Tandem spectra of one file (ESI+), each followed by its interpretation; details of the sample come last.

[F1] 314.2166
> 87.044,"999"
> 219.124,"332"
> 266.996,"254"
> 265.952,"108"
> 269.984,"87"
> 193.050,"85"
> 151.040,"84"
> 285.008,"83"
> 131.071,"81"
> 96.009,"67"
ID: Fragments with one fitting formula: 96.009 C4H2NO2+, 87.044 C4H7O2+. RT 68 s.

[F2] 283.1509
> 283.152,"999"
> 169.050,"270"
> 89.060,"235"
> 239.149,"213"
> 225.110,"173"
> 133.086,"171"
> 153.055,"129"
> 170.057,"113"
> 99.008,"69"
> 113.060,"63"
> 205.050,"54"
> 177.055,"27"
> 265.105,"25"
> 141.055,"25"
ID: Best ion formula, uncertain: C13H24NaO5+. The call may need more than this one scan. (p = 0.52). RT 57 s.

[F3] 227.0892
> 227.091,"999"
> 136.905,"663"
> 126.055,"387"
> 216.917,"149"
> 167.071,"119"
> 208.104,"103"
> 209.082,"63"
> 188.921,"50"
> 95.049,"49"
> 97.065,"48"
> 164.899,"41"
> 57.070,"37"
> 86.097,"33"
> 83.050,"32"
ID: Fragments with one fitting formula: 97.065 C6H9O+, 57.070 C4H9+. RT 84 s.

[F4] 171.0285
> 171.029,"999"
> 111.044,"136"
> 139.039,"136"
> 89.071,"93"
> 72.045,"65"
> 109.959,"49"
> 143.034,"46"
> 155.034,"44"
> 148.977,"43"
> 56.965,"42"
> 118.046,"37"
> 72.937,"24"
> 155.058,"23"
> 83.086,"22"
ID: Losses from the precursor: CO to 143.034. Likely formula C7H6O5 ([M+H]+, ion C7H7O5+). RT 58 s.

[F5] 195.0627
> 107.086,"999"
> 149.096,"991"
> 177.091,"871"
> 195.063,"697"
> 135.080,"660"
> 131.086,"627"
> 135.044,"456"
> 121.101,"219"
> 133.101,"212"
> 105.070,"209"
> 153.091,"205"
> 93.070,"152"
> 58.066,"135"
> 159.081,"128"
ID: Fragments with one fitting formula: 93.070 C7H9+, 58.066 C3H8N+. RT 75 s.

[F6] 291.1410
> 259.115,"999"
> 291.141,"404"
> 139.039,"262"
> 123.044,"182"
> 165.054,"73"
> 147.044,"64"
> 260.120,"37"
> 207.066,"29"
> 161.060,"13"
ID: Losses from the precursor: CH4O to 259.115. Fragments with one fitting formula: 123.044 C7H7O2+. Ranked ion formulas (unconfirmed): C11H24NaO7+ (84% of fragment height). RT 67 s.

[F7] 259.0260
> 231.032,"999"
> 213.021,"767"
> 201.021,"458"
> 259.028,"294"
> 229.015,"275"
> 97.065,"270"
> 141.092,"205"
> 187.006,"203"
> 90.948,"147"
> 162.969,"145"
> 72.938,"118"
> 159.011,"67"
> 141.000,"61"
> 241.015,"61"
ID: Likely iron adduct ion: FeC9H15O5+. (p = 0.85). RT 62 s.

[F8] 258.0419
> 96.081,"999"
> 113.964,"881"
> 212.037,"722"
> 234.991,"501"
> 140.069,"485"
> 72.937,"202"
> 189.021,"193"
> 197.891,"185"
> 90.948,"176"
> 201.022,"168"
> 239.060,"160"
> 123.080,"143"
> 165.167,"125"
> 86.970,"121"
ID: Losses from the precursor: CH2O2 to 212.037. Fragments with one fitting formula: 96.081 C6H10N+. RT 82 s.

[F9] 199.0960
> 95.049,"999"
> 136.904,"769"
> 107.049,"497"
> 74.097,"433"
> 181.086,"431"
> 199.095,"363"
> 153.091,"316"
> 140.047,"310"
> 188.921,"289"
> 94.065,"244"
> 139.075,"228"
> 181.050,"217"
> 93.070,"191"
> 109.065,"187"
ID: Losses from the precursor: H2O to 181.086, CH2O2 to 153.091, C2H4O2 to 139.075. Likely formula C10H14O4 ([M+H]+, ion C10H15O4+). This scan alone may not settle the call. (p = 0.85). RT 71 s.

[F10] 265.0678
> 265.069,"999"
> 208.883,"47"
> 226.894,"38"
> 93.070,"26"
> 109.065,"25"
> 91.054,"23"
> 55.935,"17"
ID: Ion formula C11H14NaO6+; adduct and structure open. This ion alone may not settle the call. RT 67 s.

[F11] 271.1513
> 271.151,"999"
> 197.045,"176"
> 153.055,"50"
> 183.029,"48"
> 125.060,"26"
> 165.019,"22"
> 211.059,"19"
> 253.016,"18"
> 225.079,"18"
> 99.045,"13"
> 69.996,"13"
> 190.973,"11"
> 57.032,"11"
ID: No confident match or formula. RT 72 s.

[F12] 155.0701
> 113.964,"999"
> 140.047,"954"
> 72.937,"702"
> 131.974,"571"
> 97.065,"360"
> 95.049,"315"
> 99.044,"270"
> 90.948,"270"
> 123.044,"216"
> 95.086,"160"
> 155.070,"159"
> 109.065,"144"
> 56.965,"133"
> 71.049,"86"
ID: Losses from the precursor: CH4O to 123.044, CH2O2 to 109.065, C2H4O2 to 95.049. Assigned ions: 97.065 C6H9O+, 95.049 C6H7O+. Likely formula C8H10O3 ([M+H]+, ion C8H11O3+). RT 68 s.

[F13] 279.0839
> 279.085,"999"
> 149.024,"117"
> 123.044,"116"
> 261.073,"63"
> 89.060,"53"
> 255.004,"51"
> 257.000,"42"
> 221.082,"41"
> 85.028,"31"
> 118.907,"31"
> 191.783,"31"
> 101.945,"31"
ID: Losses from the precursor: H2O to 261.073. Peaks explained: 261.073 C12H14NaO5+, 149.024 C8H5O3+, 123.044 C7H7O2+. Best ion formula, uncertain: C12H16NaO6+. (p = 0.76). RT 72 s.

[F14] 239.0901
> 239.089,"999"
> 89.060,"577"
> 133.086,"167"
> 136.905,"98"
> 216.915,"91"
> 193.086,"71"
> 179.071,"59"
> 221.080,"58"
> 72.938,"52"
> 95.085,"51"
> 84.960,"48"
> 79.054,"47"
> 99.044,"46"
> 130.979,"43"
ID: Losses from the precursor: H2O to 221.080, CH2O2 to 193.086. Ranked ion formulas (unconfirmed): C12H15O5+ (58% of fragment height). If right, neutral C12H14O5, [M+H]+. Under C12H15O5+: fragments: 193.086 C11H13O3+, 89.060 C4H9O2+. RT 64 s.

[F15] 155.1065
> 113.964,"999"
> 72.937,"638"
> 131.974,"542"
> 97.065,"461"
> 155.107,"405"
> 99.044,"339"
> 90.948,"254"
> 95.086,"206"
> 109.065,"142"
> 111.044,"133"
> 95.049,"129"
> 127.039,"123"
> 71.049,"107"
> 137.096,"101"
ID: Losses from the precursor: H2O to 137.096, C2H6O to 109.065, C4H8 to 99.044, C2H4O2 to 95.086. Likely formula C9H14O2 ([M+H]+, ion C9H15O2+). Some main peaks are unassigned, so the spectrum may be mixed. RT 79 s.

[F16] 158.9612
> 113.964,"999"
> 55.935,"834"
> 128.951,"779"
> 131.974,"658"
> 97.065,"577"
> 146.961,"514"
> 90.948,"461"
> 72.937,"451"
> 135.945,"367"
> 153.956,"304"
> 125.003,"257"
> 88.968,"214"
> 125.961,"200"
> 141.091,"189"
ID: Likely inorganic or metal-containing ion. (p = 0.80). RT 61 s.

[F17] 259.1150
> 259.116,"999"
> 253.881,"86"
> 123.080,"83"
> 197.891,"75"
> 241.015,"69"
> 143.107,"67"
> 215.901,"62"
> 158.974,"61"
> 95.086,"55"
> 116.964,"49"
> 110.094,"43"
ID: Best ion formula, uncertain: C10H20NaO6+. This ion alone may not settle the call. RT 71 s.

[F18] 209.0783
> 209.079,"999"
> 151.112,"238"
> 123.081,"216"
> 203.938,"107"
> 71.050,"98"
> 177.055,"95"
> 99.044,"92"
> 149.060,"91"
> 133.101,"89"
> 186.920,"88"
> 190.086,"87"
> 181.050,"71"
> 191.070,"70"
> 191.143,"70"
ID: Peaks explained: 123.081 C8H11O+, 99.044 C5H7O2+, 71.050 C4H7O+. Best ion formula, uncertain: C9H14NaO4+. RT 63 s.

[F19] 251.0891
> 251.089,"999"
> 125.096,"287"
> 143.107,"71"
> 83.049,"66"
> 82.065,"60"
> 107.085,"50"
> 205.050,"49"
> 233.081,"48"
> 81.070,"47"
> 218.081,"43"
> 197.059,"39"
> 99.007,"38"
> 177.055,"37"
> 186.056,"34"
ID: Losses from the precursor: 3 H2O to 197.059. Fragments with one fitting formula: 143.107 C8H15O2+, 125.096 C8H13O+, 107.085 C8H11+, 99.007 C4H3O3+, 83.049 C5H7O+, 82.065 C5H8N+, 81.070 C6H9+. RT 60 s.

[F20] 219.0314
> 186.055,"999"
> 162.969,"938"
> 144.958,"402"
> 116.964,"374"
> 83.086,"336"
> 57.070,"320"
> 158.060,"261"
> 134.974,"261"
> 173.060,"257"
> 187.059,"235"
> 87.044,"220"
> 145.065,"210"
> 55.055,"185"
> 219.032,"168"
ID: Likely iron adduct ion: FeC7H15O4+. (p = 0.77). RT 62 s.

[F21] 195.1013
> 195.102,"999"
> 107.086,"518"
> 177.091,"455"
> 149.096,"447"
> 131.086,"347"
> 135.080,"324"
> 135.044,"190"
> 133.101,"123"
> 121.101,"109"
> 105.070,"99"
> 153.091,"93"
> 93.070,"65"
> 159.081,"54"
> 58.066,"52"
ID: Losses from the precursor: H2O to 177.091, CH2O2 to 149.096, C2H4O2 to 135.080, CH2O2 + H2O to 131.086. Main product ions: 177.091 C11H13O2+, 107.086 C8H11+. Likely formula C11H14O3 ([M+H]+, ion C11H15O3+). (p = 0.88). RT 74 s.
Candidates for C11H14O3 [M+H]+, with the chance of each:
  Galiellalactone, CC1C=C2C(=O)OC3CCC(C1)C23O (19%)
  Dehydrololiolide, (R)-, CC1(C)CC(=O)CC2(C)OC(=O)C=C12 (6%)
  4a,5-dimethyl-4,5,6,7-tetrahydroisochromene-1,3-dione, CC1CCC=C2C(=O)OC(=O)CC21C (4%)
  8-methyl-2-oxatricyclo[6.3.0.01,5]undecane-3,9-dione, CC12CCC3CC(=O)OC31CCC2=O (3%)
  not listed (68%)

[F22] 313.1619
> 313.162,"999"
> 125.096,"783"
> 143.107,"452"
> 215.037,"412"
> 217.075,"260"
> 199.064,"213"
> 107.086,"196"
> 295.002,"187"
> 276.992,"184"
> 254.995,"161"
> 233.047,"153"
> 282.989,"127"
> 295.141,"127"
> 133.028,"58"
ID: Fragments with one fitting formula: 143.107 C8H15O2+, 125.096 C8H13O+, 107.086 C8H11+. RT 54 s.

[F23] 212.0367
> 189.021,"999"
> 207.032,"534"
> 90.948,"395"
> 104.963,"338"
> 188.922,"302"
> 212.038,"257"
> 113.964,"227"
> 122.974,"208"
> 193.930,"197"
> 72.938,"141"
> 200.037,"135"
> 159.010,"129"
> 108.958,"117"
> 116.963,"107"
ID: Likely iron adduct ion: FeC8H14NO2+. (p = 0.92). RT 81 s.

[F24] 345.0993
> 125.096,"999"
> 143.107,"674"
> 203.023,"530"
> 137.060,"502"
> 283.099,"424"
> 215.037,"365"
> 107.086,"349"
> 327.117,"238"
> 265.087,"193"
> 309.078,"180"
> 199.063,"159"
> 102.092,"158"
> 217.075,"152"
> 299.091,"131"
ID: Fragments with one fitting formula: 143.107 C8H15O2+, 125.096 C8H13O+, 107.086 C8H11+, 102.092 C5H12NO+. RT 55 s.

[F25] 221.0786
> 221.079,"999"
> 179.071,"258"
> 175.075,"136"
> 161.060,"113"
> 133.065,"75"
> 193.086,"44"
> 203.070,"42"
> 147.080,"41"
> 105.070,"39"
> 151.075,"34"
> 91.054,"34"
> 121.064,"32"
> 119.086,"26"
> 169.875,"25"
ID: Likely formula C10H14O4 ([M+Na]+, ion C10H14NaO4+). This ion alone may not settle the call. (p = 0.78). RT 71 s.

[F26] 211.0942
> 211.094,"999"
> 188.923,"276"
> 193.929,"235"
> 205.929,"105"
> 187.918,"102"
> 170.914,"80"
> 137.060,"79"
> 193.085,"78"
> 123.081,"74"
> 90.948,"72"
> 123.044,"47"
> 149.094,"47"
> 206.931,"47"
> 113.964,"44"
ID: Best ion formula, uncertain: C9H16NaO4+. The call may need more than this one scan. RT 62 s.

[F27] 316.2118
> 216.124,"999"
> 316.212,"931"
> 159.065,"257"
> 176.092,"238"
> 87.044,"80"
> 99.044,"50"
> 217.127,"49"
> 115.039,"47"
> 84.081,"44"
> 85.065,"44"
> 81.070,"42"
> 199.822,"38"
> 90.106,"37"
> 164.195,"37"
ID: Main product ions: 216.124 C10H18NO4+, 159.065 C7H11O4+. [M+H]+ of C16H29NO5; best candidate, uncertain: COC(=O)CCC(=O)OCCN1C(C)(C)CC(O)CC1(C)C. (p = 0.64). RT 76 s.
Candidates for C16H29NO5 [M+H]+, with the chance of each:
  COC(=O)CCC(=O)OCCN1C(C)(C)CC(O)CC1(C)C (64%)
  C=C(CC(=O)OC)OOCCN1C(C)(C)CC(O)CC1(C)C (6%)
  COC(=O)CCC(=O)OCCN1C(C)(C)CCC(O)C1(C)C (3%)
  not listed (27%)

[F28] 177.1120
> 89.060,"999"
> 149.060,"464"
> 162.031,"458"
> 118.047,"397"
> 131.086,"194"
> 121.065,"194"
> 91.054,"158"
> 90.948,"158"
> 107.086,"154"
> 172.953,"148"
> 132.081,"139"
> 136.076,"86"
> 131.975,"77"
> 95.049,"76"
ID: Peaks explained: 91.054 C7H7+, 89.060 C4H9O2+. Ion formula C8H17O4+; adduct and structure open. RT 54 s.

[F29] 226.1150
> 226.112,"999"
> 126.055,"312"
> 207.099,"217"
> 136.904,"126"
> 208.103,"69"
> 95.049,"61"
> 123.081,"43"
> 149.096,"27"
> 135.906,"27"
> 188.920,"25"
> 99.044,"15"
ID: Fragments with one fitting formula: 149.096 C10H13O+. RT 82 s.

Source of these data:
Instrument: Q Exactive
Method: C18 RP-UHPLC Q Exactive positive
Run type: blank
Dataset: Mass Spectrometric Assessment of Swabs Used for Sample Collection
Tags: Swab, metabolomics, GNPS, feces
Accession: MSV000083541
